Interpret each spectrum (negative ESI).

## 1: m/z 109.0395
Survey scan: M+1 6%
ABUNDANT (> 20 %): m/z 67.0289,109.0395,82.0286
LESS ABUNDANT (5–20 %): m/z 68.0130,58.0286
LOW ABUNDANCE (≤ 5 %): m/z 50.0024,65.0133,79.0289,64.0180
Losses from the precursor: HCN to 82.0286, C2H2O to 67.0289. It comes off at 13.6 min. Collision energy 35.

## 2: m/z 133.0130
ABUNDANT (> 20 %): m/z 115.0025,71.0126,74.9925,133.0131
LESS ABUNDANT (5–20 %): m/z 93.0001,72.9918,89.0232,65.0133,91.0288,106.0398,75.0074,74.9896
Losses from the precursor: H2O to 115.0025. The spectrum may be mixed. It comes off at 13.6 min. Collision energy 35.

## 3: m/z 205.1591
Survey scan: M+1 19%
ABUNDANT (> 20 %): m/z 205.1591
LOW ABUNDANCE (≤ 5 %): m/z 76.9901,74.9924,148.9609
Best ion formula, uncertain: C14H21O-. A better scan would help confirm this. It comes off at 13.6 min. Collision energy 35.

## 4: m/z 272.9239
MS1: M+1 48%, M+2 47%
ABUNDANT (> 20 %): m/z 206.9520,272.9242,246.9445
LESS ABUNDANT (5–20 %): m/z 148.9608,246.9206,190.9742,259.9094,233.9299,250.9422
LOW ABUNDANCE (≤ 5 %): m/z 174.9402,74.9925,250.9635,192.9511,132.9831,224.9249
Reads as inorganic or metal-containing ion. It comes off at 13.7 min. Collision energy 35.

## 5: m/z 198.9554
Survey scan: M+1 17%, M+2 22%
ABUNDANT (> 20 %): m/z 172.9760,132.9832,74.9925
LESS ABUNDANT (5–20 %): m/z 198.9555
Reads as inorganic or metal-containing ion. It comes off at 13.7 min. Collision energy 35.

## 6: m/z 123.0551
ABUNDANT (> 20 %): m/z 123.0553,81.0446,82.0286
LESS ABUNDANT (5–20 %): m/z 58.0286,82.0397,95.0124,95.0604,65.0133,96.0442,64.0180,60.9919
Losses from the precursor: HCN to 96.0442, CO to 95.0604, C2H2O to 81.0446. It comes off at 13.8 min. Collision energy 35.

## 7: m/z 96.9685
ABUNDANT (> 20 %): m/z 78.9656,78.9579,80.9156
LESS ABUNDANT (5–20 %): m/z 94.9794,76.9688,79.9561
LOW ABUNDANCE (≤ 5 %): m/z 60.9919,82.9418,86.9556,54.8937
Reads as inorganic or metal-containing ion. It comes off at 13.8 min. Collision energy 35.

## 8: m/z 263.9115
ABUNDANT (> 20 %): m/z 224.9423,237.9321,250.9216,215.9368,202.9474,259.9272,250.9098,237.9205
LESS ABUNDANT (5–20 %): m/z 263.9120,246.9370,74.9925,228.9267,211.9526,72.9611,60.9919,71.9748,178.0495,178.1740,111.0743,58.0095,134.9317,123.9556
Reads as inorganic or metal-containing ion. It comes off at 13.8 min. Collision energy 35.

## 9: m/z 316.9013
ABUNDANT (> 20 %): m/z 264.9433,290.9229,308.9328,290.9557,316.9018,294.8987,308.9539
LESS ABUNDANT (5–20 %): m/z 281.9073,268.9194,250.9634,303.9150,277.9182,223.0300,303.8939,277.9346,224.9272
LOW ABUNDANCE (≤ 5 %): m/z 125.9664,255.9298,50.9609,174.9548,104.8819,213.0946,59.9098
Reads as inorganic or metal-containing ion. It comes off at 13.9 min. Collision energy 35.

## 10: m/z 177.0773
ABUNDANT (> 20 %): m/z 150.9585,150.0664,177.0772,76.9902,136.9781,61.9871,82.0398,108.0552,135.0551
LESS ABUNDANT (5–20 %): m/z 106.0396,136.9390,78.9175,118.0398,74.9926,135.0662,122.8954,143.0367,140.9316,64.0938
Losses from the precursor: HCN to 150.0664, C2H2O to 135.0662. It comes off at 13.9 min. Collision energy 35.

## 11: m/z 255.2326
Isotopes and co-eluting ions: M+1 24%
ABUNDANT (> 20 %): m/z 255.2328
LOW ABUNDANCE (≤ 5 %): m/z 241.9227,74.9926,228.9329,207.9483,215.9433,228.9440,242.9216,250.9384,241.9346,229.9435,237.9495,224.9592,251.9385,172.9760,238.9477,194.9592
Composition C16H31O2-; not identified further. It comes off at 14.0 min. Collision energy 35.

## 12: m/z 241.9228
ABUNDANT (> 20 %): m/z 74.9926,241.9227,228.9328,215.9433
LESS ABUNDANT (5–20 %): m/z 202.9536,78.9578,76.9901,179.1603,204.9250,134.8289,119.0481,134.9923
Reads as inorganic or metal-containing ion. It comes off at 14.0 min. Collision energy 35.

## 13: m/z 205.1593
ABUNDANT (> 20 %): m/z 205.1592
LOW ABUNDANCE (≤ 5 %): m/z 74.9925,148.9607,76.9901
Best ion formula, uncertain: C14H21O-. It comes off at 14.0 min. Collision energy 35.

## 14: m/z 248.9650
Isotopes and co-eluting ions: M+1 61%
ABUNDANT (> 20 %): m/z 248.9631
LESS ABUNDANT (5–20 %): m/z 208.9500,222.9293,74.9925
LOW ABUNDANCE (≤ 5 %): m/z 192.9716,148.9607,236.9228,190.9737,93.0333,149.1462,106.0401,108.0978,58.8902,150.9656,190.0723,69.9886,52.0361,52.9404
Reads as inorganic or metal-containing ion. A better scan would help confirm this. It comes off at 14.0 min. Collision energy 35.

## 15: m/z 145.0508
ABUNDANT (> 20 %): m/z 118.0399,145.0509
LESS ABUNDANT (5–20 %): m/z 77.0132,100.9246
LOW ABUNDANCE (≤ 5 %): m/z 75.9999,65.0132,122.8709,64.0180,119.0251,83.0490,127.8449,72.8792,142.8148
Best ion formula, uncertain: C6H9O4-. A better scan would help confirm this. Much of the strong signal is not assigned to this ion. It comes off at 14.1 min. Collision energy 35.

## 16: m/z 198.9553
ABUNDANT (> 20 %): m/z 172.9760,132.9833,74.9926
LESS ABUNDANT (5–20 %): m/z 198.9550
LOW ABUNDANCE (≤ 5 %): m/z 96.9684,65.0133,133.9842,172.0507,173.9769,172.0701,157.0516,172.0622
Reads as inorganic or metal-containing ion. It comes off at 14.1 min. Collision energy 35.

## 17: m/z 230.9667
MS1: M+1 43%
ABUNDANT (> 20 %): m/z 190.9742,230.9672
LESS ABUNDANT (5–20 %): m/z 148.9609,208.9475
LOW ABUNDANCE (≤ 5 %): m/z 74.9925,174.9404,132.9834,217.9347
Reads as inorganic or metal-containing ion. It comes off at 14.1 min. Collision energy 35.

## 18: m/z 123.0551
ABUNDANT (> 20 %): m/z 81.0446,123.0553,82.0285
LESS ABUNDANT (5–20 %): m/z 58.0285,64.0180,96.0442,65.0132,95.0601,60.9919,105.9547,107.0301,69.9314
Losses from the precursor: HCN to 96.0442, C2H2O to 81.0446. It comes off at 14.2 min. Collision energy 35.

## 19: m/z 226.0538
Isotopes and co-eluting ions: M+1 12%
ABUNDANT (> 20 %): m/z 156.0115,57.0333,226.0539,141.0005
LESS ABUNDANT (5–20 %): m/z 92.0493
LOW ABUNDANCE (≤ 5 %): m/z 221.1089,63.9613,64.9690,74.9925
Best ion formula, uncertain: C10H12NO3S-. The call may need more than this one scan. It comes off at 14.2 min. Collision energy 35.

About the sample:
Acquired on: Q Exactive
Treatment: 13C7,15N-labelled homarine
Method: HILIC negative mode DDA
Material: marine particulate matter on filter
Latitude and longitude as deposited: 48.15 N, 123.01 W
Time: 12 hours
Dose: 90 nM
Setting: Puget Sound seawater, 8 m depth, summer
Dataset: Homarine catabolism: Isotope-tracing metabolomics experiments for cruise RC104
